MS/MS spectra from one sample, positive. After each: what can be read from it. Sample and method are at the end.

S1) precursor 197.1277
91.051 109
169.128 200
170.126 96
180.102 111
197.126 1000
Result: Ion formula probably C10H17N2O2+. This scan alone may not settle the call. RT = 9.4 min

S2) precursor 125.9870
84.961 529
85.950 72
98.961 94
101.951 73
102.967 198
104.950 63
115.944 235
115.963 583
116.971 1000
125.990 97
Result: Reads as inorganic or metal-containing ion. RT = 10.0 min

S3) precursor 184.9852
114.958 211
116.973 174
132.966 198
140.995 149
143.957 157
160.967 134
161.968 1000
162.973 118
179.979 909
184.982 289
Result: Reads as inorganic or metal-containing ion. RT = 10.0 min

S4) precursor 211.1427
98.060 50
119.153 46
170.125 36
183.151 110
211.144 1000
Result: Ion formula probably C11H19N2O2+. RT = 9.4 min

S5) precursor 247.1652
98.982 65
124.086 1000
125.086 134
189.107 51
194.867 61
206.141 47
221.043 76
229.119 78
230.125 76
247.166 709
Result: The ion is C12H19N6+. This scan alone may not settle the call. RT = 9.9 min.
Assigned peaks: m/z 124.086 C6H10N3+ | m/z 206.141 C10H16N5+ (C2H3N lost) | m/z 247.166 precursor

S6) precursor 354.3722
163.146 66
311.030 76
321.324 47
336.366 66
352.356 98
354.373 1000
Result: Ion formula probably C23H48NO+. RT = 9.5 min

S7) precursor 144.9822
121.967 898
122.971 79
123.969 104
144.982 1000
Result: Ion formula probably C5H2N2NaS+. This scan alone may not settle the call. RT = 9.8 min

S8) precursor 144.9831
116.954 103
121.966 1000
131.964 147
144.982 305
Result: Ion formula probably C5H2N2NaS+. This scan alone may not settle the call. Much of the strong signal is not assigned to this ion. RT = 9.8 min

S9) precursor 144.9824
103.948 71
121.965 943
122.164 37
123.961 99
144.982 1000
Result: The ion is C5H2N2NaS+. This scan alone may not settle the call. RT = 9.9 min

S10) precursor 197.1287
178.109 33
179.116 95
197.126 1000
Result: Likely formula C10H16N2O2 ([M+H]+, ion C10H17N2O2+). This scan alone may not settle the call. RT = 9.4 min.
Ranked candidates for C10H16N2O2 [M+H]+: CC12CNCC(C)(CN(C=O)C1)C2=O, p=0.08 | 2-(oxolan-2-yl)-4-propan-2-yl-1,4-dihydroimidazol-5-one, CC(C)C1N=C(C2CCCO2)NC1=O, p=0.04 | 2-(oxolan-3-yl)-4-propan-2-yl-1,4-dihydroimidazol-5-one, CC(C)C1N=C(C2CCOC2)NC1=O, p=0.03 | none of these, p=0.85
Assigned peaks: m/z 179.116 C10H15N2O+ (H2O lost) | m/z 197.126 precursor

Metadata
Sample origin: Staphylococcus haemolyticus
Instrument: maXis
Preparation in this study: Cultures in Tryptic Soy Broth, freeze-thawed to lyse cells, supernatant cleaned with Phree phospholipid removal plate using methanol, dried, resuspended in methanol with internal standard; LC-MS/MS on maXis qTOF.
Material: bacterial culture supernatant extract
Setting: healthy human skin isolate
Extract: methanol
Medium: Tryptic Soy Broth
Dataset: Staphylococcus healthy skin isolates
